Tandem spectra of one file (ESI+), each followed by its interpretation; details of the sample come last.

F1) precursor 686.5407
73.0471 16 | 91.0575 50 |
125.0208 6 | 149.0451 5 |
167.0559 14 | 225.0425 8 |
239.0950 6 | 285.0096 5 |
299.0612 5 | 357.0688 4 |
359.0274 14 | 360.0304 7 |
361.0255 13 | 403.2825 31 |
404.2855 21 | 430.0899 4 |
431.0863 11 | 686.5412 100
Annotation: By mass alone: 149.0451 C5H9O5+. RT = 945 s

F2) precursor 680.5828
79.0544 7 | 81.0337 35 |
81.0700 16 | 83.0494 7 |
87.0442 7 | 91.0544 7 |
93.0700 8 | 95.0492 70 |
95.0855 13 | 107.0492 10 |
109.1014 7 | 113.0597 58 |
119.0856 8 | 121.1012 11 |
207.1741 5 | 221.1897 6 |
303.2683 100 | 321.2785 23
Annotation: Best ion formula, uncertain: C41H78NO6+. RT = 944 s.
Assigned peaks: m/z 79.0544 C6H7+ | m/z 81.0337 C5H5O+ | m/z 81.0700 C6H9+ | m/z 83.0494 C5H7O+ | m/z 87.0442 C4H7O2+ | m/z 91.0544 C7H7+ | m/z 93.0700 C7H9+ | m/z 95.0492 C6H7O+ | m/z 95.0855 C7H11+ | m/z 107.0492 C7H7O+ | m/z 109.1014 C8H13+ | m/z 113.0597 C6H9O2+ | m/z 119.0856 C9H11+ | m/z 121.1012 C9H13+ | m/z 207.1741 C14H23O+ | m/z 221.1897 C15H25O+ | m/z 303.2683 C21H35O+ | m/z 321.2785 C21H37O2+

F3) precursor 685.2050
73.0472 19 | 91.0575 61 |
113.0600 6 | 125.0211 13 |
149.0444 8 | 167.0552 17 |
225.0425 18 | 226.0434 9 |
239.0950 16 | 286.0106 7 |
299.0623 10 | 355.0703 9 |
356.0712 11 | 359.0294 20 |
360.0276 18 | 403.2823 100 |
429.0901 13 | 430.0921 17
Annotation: By mass alone: 149.0444 C5H9O5+, 113.0600 C6H9O2+. RT = 944 s

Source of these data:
Instrument: Q Exactive
Run type: blank
Method: C18 chromatography, positive mode, Q Exactive
Title: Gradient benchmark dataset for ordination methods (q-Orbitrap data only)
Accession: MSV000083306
